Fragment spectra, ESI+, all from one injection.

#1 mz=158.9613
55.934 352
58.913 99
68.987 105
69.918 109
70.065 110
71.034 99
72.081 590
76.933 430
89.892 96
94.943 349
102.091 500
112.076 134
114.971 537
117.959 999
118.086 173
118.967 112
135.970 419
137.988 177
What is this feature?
Likely inorganic or metal-containing ion. (p = 0.80). tR 18.1 min. CE 25.

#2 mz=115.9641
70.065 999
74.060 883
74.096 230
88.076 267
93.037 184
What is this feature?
No confident formula. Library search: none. tR 17.8 min. CE 25.

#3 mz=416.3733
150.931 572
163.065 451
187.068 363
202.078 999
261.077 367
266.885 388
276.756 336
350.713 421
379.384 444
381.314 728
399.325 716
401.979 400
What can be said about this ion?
Tentative composition C24H50NO4+. Much of the strong signal is not assigned to this ion. tR 17.8 min. CE 25.

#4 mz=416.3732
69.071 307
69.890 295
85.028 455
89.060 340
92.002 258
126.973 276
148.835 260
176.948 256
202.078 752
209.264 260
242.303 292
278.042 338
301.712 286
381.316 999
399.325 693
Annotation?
Tentative composition C24H50NO4+. A better scan would help confirm this. Much of the strong signal is not assigned to this ion. tR 18.3 min. CE 25.

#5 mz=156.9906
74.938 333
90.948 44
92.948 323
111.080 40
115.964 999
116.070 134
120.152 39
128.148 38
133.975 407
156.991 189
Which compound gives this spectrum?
Likely inorganic or metal-containing ion. (p = 0.80). tR 17.9 min. CE 25.

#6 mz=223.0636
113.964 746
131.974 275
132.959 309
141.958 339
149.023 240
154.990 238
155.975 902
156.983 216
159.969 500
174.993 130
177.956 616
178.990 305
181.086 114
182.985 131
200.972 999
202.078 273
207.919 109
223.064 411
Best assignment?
Likely inorganic or metal-containing ion. (p = 0.80). tR 17.8 min. CE 25.

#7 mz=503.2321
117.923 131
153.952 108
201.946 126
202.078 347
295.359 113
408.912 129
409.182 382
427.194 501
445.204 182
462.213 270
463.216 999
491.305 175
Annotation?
Formula candidates: C33H31N2O3+ 0.14. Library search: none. tR 17.6 min. CE 25.

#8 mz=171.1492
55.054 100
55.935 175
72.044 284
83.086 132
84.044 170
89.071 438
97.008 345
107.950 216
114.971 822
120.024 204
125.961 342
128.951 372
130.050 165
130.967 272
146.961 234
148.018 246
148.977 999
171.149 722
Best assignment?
Tentative composition C9H19N2O+. Much of the strong signal is not assigned to this ion. tR 18.3 min. CE 25.

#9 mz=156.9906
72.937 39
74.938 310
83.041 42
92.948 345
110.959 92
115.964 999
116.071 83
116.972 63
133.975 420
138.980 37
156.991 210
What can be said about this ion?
Likely inorganic or metal-containing ion. (p = 0.80). tR 17.5 min. CE 25.

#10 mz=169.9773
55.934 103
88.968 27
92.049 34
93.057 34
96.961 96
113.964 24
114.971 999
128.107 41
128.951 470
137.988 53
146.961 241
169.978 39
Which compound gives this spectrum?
Likely inorganic or metal-containing ion. (p = 0.80). tR 18.1 min. CE 25.

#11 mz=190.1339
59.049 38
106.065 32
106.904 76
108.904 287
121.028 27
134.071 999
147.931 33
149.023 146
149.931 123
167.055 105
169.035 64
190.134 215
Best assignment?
Mass differences fit C4H8 to 134.071. Fragments with one fitting formula: 134.071 C7H8N3+. Formula candidates: C11H16N3+ 0.09. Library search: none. tR 18.3 min. CE 25.

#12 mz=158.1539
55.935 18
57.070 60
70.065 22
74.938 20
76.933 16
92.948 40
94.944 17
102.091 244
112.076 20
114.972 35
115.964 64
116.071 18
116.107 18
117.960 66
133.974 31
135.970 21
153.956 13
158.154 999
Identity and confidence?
Ion C9H20NO+, likely [M+H]+ of C9H19NO; structure open. (p = 0.88). tR 17.7 min. CE 25.
Peaks:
  57.070 C4H9+
  70.065 C4H8N+ (loss of C5H12O)
  102.091 C5H12NO+ (loss of C4H8)
  116.107 C6H14NO+ (loss of C3H6)
  158.154 C9H20NO+ (precursor)

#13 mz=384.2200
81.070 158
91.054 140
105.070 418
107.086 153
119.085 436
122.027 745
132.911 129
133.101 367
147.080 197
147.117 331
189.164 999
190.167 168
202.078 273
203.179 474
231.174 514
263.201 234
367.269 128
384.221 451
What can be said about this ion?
Tentative composition C20H34NO4S+. (p = 0.78). tR 17.5 min. CE 25.
Peaks:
  81.070 C6H9+
  91.054 C7H7+
  105.070 C8H9+
  107.086 C8H11+
  119.085 C9H11+
  122.027 C3H8NO2S+
  133.101 C10H13+
  147.080 C10H11O+
  147.117 C11H15+
  189.164 C14H21+
  203.179 C15H23+
  231.174 C16H23O+
  263.201 C17H27O2+
  384.221 C20H34NO4S+ (precursor)

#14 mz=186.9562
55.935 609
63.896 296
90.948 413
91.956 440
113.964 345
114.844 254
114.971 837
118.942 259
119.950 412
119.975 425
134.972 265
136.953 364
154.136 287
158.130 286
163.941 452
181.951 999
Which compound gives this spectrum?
Likely inorganic or metal-containing ion. (p = 0.80). tR 18.4 min. CE 25.

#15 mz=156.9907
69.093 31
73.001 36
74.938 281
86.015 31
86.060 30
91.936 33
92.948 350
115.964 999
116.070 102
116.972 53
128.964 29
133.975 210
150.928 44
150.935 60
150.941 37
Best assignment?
Likely inorganic or metal-containing ion. (p = 0.80). tR 18.4 min. CE 25.

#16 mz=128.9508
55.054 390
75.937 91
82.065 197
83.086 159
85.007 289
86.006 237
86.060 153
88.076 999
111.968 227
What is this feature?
No confident formula. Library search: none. The spectrum may be mixed. tR 18.1 min. CE 25.

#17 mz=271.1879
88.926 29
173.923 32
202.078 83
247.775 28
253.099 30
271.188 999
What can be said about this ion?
Composition C13H28NaO4+; not identified further. Another ion of the same compound would help confirm this. tR 18.0 min. CE 25.

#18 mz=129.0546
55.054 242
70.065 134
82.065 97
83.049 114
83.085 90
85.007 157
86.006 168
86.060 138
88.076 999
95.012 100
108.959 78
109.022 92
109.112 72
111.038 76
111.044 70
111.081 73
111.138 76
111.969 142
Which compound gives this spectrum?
Fragments with one fitting formula: 111.044 C6H7O2+, 83.049 C5H7O+, 55.054 C4H7+. No confident formula. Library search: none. The spectrum may be mixed. tR 17.9 min. CE 25.

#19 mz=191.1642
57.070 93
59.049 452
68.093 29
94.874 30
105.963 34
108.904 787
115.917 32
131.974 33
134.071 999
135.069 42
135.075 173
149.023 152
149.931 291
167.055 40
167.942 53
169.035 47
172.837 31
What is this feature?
Tentative composition C10H23O3+. This spectrum alone may not be enough to confirm it. Much of the strong signal is not assigned to this ion. tR 18.3 min. CE 25.

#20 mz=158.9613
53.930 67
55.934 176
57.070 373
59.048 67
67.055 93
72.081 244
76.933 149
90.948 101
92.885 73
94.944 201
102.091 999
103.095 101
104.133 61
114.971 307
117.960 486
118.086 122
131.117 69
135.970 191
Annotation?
Likely inorganic or metal-containing ion. A better scan would help confirm this. (p = 0.78). tR 17.8 min. CE 25.

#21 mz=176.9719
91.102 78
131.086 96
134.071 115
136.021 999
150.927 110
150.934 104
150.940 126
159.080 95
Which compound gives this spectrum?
No confident formula. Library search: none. tR 18.0 min. CE 25.

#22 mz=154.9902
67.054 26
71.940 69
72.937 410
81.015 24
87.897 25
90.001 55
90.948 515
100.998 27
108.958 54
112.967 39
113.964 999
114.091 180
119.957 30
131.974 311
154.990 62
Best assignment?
Likely inorganic or metal-containing ion. (p = 0.80). tR 17.8 min. CE 25.

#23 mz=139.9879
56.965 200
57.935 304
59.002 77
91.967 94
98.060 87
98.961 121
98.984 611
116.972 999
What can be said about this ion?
Likely inorganic or metal-containing ion. (p = 0.80). tR 17.8 min. CE 25.

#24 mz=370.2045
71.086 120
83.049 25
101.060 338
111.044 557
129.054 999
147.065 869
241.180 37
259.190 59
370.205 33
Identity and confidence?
Reads as magnesium adduct ion (MgC15H33NO6Na+). (p = 0.55). tR 18.1 min. CE 25.

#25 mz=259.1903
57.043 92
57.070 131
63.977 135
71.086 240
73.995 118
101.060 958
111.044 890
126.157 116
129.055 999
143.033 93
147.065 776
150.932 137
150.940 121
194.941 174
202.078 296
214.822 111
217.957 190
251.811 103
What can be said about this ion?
Tentative composition C14H27O4+. Another ion of the same compound would help confirm this. (p = 0.63). tR 18.1 min. CE 25.
Peaks:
  57.070 C4H9+
  71.086 C5H11+
  101.060 C5H9O2+
  111.044 C6H7O2+
  129.055 C6H9O3+
  147.065 C6H11O4+

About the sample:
Source: Homo sapiens
Instrument: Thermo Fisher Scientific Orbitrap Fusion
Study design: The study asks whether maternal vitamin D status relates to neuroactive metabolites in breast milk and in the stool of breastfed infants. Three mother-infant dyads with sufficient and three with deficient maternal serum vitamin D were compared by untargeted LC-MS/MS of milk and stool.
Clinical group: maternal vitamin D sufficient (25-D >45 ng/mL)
Extract: methanol
Material: infant stool
Sample: chromatography: Reversed phase; Phenomenex Luna C18 (100 mm x 1 mm, 3-micron, 100 angstrom Pore); sample source: Infant Stool MS Ionization
Data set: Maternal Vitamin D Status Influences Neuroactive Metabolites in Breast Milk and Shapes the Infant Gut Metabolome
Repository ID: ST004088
